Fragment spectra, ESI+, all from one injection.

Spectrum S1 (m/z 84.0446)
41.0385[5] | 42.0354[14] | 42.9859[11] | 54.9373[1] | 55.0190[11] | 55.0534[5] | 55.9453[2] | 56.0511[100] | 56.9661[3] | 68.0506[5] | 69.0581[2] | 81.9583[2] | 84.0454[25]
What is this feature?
Composition C4H6NO+; not identified further. A better scan would help confirm this.

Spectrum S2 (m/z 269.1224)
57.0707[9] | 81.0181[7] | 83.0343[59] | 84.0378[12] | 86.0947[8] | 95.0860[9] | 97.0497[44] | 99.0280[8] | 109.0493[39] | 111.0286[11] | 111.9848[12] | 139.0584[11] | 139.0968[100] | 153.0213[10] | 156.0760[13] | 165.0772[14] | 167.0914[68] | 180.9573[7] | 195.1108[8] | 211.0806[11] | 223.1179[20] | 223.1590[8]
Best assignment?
Neutral losses: CH2O2 to 223.1179. By mass alone: 97.0497 C3H5N4+, 95.0860 C7H11+, 57.0707 C4H9+. Formula candidates: C11H17N4O4+ (82% of fragment height). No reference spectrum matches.

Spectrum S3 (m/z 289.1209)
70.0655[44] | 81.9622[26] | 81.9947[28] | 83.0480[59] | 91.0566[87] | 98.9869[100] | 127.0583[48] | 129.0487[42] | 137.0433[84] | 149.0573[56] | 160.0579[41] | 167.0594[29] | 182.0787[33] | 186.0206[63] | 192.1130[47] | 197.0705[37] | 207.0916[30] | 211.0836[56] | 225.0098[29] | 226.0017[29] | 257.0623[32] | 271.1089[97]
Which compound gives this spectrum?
Neutral losses: H2O to 271.1089. By mass alone: 70.0655 C4H8N+. Commonly read as 70.0655 (proline immonium), though other structures fit. No formula scored well. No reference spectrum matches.

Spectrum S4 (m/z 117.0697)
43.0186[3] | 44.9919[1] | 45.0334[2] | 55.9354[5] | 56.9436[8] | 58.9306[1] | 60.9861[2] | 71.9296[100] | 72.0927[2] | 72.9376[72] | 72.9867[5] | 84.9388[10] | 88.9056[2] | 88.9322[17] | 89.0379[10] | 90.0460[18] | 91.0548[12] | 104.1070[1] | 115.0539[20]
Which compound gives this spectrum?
Tentative composition C9H9+. The call may need more than this one scan. Some main peaks are unassigned, so the spectrum may be mixed.

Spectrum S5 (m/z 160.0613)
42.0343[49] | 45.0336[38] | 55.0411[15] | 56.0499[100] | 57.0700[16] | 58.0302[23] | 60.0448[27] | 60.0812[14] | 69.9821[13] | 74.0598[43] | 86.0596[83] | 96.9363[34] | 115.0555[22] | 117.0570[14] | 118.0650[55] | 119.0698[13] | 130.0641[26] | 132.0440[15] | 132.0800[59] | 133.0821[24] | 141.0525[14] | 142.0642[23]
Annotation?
By mass alone: 118.0650 C8H8N+, 86.0596 C4H8NO+, 74.0598 C3H8NO+, 60.0448 C2H6NO+, 57.0700 C4H9+, 56.0499 C3H6N+, 45.0336 C2H5O+, 42.0343 C2H4N+. No formula scored well. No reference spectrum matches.

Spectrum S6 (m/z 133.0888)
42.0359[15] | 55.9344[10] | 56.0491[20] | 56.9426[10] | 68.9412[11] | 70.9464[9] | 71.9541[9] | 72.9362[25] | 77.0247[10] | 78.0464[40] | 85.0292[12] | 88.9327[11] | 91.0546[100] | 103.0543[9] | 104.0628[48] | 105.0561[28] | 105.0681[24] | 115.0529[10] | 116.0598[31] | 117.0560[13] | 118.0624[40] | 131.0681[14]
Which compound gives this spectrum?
By mass alone: 103.0543 C8H7+, 91.0546 C7H7+. Commonly read as 91.0546 (benzyl or tropylium), though other structures fit. No formula scored well. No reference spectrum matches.

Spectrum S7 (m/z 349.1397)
85.0291[15] (C4H5O2+) | 130.0651[26] (C9H8N+) | 132.0811[13] (C9H10N+) | 144.0807[27] (C10H10N+) | 146.0599[31] (C9H8NO+) | 156.0806[38] (C11H10N+) | 168.0803[12] (C12H10N+) | 170.0604[10] (C11H8NO+) | 172.0604[8] (C7H10NO4+) | 183.0912[11] (C12H11N2+) | 188.0702[100] (C11H10NO2+) | 198.0903[7] (C13H12NO+) | 202.0851[17] (C12H12NO2+) | 218.0651[14] (C8H12NO6+) | 229.0965[51] (C13H13N2O2+) | 230.0815[14] (C13H12NO3+) | 240.1012[10] (C15H14NO2+) | 258.1116[23] (C15H16NO3+) | 271.1062[7] (C15H15N2O3+) | 276.1222[18] (C15H18NO4+) | 303.1329[8] (C16H19N2O4+) | 332.1122[44] (C17H18NO6+)
What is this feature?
Likely formula C17H20N2O6 ([M+H]+, ion C17H21N2O6+). Estimated probability 0.84.

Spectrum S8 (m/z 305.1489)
41.0387[7] (C3H5+) | 70.0662[12] (C4H8N+) | 86.0977[6] | 101.0698[7] (C4H9N2O+) | 118.0654[10] (C8H8N+) | 126.0548[8] (C6H8NO2+) | 128.9949[6] | 130.0632[6] | 130.0893[8] | 144.0803[73] (C10H10N+) | 156.0663[10] (C7H10NO3+) | 158.0844[12] | 159.0893[7] | 173.0438[9] | 173.0994[7] | 174.0743[20] (C7H12NO4+) | 177.1612[6] | 210.0893[8] (C14H12NO+) | 221.0199[6] | 234.0726[9] | 287.1548[7] | 305.1471[100] (precursor)
Annotation?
Likely formula C16H20N2O4 ([M+H]+, ion C16H21N2O4+). Estimated probability 0.81.

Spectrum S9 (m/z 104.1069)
43.9848[9] | 44.0507[9] | 45.0344[14] (C2H5O+) | 45.0575[18] | 45.9873[9] | 51.9194[3] | 55.9351[14] | 56.0496[7] (C3H6N+) | 56.9654[2] | 58.0652[34] (C3H8N+ dimethyliminium) | 59.0711[8] | 60.0814[100] (C3H10N+ protonated trimethylamine) | 61.0109[39] | 61.9988[6] | 62.9819[85] | 70.9422[7] | 71.9521[12] | 73.9384[6] | 75.9729[4] | 77.0368[5] | 78.0433[13] | 104.1075[12] (precursor)
Which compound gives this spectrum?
[M]+ of C5H14NO, probably Choline, C[N+](C)(C)CCO. Likely class: Organonitrogen compounds. Estimated probability 0.84.
Possible structures for C5H14NO [M]+ (probability): Choline, C[N+](C)(C)CCO, p=84%; other, p=16%

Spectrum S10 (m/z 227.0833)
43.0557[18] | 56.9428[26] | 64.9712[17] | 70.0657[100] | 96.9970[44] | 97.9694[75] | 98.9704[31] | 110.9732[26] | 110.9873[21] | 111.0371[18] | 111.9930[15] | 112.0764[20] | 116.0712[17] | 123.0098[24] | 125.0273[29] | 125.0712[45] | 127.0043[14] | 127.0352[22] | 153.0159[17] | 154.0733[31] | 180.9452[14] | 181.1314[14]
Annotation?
By mass alone: 70.0657 C4H8N+. Commonly read as 70.0657 (proline immonium), though other structures fit. No formula scored well. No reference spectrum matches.

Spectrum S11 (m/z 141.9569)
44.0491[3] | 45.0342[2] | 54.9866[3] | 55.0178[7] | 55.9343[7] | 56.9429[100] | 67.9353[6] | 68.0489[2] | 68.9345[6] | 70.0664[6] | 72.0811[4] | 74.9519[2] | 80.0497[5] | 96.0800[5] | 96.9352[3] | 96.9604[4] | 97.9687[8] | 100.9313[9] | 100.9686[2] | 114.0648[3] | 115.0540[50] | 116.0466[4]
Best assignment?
No formula scored well. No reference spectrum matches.

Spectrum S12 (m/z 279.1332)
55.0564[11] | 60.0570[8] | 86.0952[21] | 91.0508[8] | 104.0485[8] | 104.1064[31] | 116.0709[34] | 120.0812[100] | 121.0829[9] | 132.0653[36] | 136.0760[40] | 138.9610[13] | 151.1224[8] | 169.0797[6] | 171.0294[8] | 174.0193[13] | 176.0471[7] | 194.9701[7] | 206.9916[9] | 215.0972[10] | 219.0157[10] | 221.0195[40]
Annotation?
By mass alone: 151.1224 C9H15N2+, 132.0653 C5H10NO3+, 120.0812 C8H10N+, 116.0709 C5H10NO2+, 104.1064 C5H14NO+, 86.0952 C5H12N+. Commonly read as 120.0812 (phenylalanine immonium), 104.1064 (choline), 86.0952 (leucine or isoleucine immonium), though other structures fit. No formula scored well. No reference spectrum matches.

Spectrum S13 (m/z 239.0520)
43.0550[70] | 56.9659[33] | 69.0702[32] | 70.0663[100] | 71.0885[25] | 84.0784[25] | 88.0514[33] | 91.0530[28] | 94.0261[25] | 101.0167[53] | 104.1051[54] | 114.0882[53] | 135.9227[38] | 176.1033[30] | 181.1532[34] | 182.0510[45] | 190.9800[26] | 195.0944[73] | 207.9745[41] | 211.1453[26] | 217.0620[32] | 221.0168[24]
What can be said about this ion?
By mass alone: 69.0702 C5H9+, 43.0550 C3H7+. No formula scored well. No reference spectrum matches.

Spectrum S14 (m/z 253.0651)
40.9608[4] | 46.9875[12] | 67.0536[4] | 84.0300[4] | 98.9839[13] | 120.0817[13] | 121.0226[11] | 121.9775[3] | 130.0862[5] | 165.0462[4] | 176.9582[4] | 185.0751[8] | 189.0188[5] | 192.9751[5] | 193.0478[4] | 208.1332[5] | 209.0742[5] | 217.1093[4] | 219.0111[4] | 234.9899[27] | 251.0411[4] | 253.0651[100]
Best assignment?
Neutral losses: CO2 to 209.0742, C5H8O4 to 121.0226. By mass alone: 120.0817 C8H10N+. Commonly read as 120.0817 (phenylalanine immonium), though other structures fit. No formula scored well. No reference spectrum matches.

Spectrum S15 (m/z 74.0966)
43.0171[10] | 45.0338[18] | 46.0650[100] (C2H8N+) | 46.3194[3] | 56.9342[14] | 57.0605[28] | 74.0964[41] (precursor)
Annotation?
Tentative composition C4H12N+. Likely class: Organonitrogen compounds. Estimated probability 0.89.

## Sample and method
Sample origin: Homo sapiens
Instrument: 6545 Q-TOF LC/MS
Study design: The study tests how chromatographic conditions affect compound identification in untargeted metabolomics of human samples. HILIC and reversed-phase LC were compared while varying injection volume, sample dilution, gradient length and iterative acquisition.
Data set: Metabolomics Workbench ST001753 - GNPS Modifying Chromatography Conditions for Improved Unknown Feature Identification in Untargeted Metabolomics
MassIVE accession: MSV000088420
